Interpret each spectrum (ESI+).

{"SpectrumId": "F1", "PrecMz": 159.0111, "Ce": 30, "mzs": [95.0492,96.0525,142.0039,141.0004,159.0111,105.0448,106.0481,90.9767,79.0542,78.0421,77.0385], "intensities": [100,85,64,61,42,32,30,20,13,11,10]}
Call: C6H6O3S, seen as [M+H]+; assigned to Benzenesulfonic acid, O=S(=O)(O)c1ccccc1. Much of the strong signal is not assigned to this ion. RT 418 s.

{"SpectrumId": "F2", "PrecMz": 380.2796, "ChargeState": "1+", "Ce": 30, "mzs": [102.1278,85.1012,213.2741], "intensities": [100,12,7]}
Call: Tentative composition C22H38NO4+. (p = 0.74). RT 418 s.
Fragment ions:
  85.1012 C6H13+
  102.1278 C6H16N+

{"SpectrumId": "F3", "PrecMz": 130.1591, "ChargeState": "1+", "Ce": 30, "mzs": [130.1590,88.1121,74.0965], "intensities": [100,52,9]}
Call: Ion formula C8H20N+; adduct and structure open. (p = 1.00). RT 418 s.
Fragment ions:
  74.0965 C4H12N+ (C4H8 lost)
  88.1121 C5H14N+ (C3H6 lost)
  130.1590 precursor

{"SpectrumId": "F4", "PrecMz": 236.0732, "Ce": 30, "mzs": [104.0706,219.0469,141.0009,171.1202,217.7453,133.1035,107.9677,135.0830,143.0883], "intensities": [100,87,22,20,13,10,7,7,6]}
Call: Neutral losses: NH3 to 219.0469. Low-mass fragments fit 104.0706 C4H10NO2+. RT 420 s.

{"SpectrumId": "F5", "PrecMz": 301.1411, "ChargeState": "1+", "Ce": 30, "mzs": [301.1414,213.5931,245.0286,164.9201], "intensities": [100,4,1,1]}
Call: Ion formula C16H22NaO4+; adduct and structure open. This ion alone may not settle the call. RT 422 s.

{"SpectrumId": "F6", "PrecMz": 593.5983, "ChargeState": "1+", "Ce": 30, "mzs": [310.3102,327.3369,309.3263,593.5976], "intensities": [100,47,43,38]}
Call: Likely CCCCCCCCCCCCCCCCCC(=O)NCCNC(=O)CCCCCCCCCCCCCCCCC or a close isomer (C38H76N2O2, [M+H]+). Likely class: Fatty Acyls. (p = 0.75). RT 424 s.
Fragment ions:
  309.3263 C20H41N2+
  310.3102 C20H40NO+
  327.3369 C20H43N2O+
  593.5976 precursor
Chance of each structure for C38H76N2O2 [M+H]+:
  75% CCCCCCCCCCCCCCCCCC(=O)NCCNC(=O)CCCCCCCCCCCCCCCCC
  25% something else

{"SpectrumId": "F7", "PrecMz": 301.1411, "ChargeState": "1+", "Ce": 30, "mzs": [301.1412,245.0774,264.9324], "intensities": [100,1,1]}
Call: [M+Na]+ of C16H22O4; a weak lead is Dibutyl phthalate, CCCCOC(=O)c1ccccc1C(=O)OCCCC or something close to it. Likely class: Benzene and substituted derivatives. This ion alone may not settle the call. (p = 0.54). RT 425 s.
Fragment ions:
  245.0774 C12H14NaO4+ (C4H8 lost)
  301.1412 precursor

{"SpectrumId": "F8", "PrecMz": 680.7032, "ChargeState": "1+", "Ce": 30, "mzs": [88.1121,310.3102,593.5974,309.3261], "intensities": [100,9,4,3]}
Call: Candidate ion formulas, none certain: C43H90N3O2+ 0.58. Under C43H90N3O2+: fragments: 593.5974 C38H77N2O2+, 310.3102 C20H40NO+, 88.1121 C5H14N+. RT 425 s.

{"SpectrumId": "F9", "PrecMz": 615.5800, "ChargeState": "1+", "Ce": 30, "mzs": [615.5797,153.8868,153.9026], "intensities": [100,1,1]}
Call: Ion formula C38H76N2NaO2+; adduct and structure open. This ion alone may not settle the call. RT 425 s.

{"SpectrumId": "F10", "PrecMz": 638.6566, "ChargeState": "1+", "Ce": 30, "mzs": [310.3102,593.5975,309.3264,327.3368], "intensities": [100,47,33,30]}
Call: Neutral losses: C2H7N to 593.5975. Candidate ion formulas, none certain: C40H84N3O2+ 0.28. RT 425 s.

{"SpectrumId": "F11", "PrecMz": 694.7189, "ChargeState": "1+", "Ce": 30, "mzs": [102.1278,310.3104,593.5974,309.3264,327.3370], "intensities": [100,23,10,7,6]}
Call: Candidate ion formulas, none certain: C44H92N3O2+ 0.63. Under C44H92N3O2+: fragments: 593.5974 C38H77N2O2+, 327.3370 C20H43N2O+, 310.3104 C20H40NO+, 309.3264 C20H41N2+, 102.1278 C6H16N+. RT 425 s.

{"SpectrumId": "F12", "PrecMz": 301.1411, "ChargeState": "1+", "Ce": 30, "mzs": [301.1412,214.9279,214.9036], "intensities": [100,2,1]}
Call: Ion formula C16H22NaO4+; adduct and structure open. This ion alone may not settle the call. RT 427 s.

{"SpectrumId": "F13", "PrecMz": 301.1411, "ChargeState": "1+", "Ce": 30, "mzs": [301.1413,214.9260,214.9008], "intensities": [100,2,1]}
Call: Ion formula C16H22NaO4+; adduct and structure open. This ion alone may not settle the call. RT 430 s.

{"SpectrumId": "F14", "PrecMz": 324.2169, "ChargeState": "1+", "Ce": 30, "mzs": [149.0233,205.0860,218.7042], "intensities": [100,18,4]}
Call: Likely Dipentyl phthalate, CCCCCOC(=O)c1ccccc1C(=O)OCCCCC or a close isomer (C18H26O4, [M+NH4]+). Likely class: Benzene and substituted derivatives. (p = 0.82). RT 432 s.
Fragment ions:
  149.0233 C8H5O3+

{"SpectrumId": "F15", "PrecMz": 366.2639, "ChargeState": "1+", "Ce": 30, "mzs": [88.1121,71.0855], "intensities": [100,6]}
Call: Tentative composition C21H36NO4+. (p = 0.90). RT 433 s.
Fragment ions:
  71.0855 C5H11+
  88.1121 C5H14N+

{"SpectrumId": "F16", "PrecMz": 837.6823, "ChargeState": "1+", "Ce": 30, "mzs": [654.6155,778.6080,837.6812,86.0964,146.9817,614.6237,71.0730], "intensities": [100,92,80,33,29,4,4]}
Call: Probably SM 42:1;O2, C47H95N2O6P, as [M+Na]+. (p = 0.84). RT 433 s.
Fragment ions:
  86.0964 C5H12N+
  146.9817 C2H5NaO4P+
  654.6155 C42H81NNaO2+
  778.6080 C44H86NNaO6P+ (C3H9N lost)
  837.6812 precursor

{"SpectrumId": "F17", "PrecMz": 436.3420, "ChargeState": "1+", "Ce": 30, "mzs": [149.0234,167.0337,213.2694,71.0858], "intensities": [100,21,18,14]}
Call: C26H46NO4+; most likely C26H42O4 as [M+NH4]+. No structure assigned. Likely class: Benzene and substituted derivatives. (p = 0.92). RT 433 s.
Fragment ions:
  71.0858 C5H11+
  149.0234 C8H5O3+
  167.0337 C8H7O4+
Chance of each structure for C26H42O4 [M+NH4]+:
  11% Dinonyl phthalate, CCCCCCCCCOC(=O)c1ccccc1C(=O)OCCCCCCCCC
  5% Octyl decyl phthalate, CCCCCCCCCCOC(=O)c1ccccc1C(=O)OCCCCCCCC
  4% 1-O-heptyl 2-O-undecyl benzene-1,2-dicarboxylate, CCCCCCCCCCCOC(=O)c1ccccc1C(=O)OCCCCCCC
  3% bis(2-ethylheptyl) benzene-1,2-dicarboxylate, CCCCCC(CC)COC(=O)c1ccccc1C(=O)OCC(CC)CCCCC
  77% something else

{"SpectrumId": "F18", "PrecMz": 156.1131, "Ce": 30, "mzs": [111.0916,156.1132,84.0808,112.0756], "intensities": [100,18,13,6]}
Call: C7H14N3O+; most likely C7H13N3O as [M+H]+. No structure assigned. Likely class: Carboxylic acids and derivatives. (p = 0.71). RT 433 s.
Fragment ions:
  84.0808 C5H10N+ (C2H4N2O lost)
  111.0916 C6H11N2+ (CH3NO lost)
  112.0756 C6H10NO+ (CH4N2 lost)
  156.1132 precursor

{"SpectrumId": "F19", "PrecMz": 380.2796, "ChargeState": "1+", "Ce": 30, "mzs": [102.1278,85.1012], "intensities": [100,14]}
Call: Tentative composition C22H38NO4+. (p = 0.74). RT 437 s.
Fragment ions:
  85.1012 C6H13+
  102.1278 C6H16N+

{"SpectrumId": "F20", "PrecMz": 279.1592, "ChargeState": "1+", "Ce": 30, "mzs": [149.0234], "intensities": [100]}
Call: [M+H]+ of C16H22O4; a weak lead is Dibutyl phthalate, CCCCOC(=O)c1ccccc1C(=O)OCCCC or something close to it. Likely class: Benzene and substituted derivatives. (p = 0.55). RT 437 s.
Fragment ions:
  149.0234 C8H5O3+
Chance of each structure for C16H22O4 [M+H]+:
  44% Dibutyl phthalate, CCCCOC(=O)c1ccccc1C(=O)OCCCC
  6% Diisobutyl phthalate, CC(C)COC(=O)c1ccccc1C(=O)OCC(C)C
  5% Octyl hydrogen phthalate, CCCCCCCCOC(=O)c1ccccc1C(=O)O
  45% something else

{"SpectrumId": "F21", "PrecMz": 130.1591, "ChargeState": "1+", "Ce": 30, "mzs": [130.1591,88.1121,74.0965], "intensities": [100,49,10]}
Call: Ion formula C8H20N+; adduct and structure open. Likely class: Organonitrogen compounds. (p = 1.00). RT 442 s.
Fragment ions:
  74.0965 C4H12N+ (C4H8 lost)
  88.1121 C5H14N+ (C3H6 lost)
  130.1591 precursor

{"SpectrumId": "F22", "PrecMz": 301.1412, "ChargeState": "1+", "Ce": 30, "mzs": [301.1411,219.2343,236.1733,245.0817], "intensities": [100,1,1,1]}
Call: Ion formula C16H22NaO4+; adduct and structure open. This ion alone may not settle the call. RT 442 s.

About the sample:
Organism or sample type: Homo sapiens
Instrument: Thermo Q Exactive HF hybrid Orbitrap
Genotype: HADHA mutant
Mass range: lowmz
Method: reversed phase C18, positive mode
Time: 6 days
Treatment: fatty acid supplementation
Material: iPSC-derived cardiomyocytes
Project: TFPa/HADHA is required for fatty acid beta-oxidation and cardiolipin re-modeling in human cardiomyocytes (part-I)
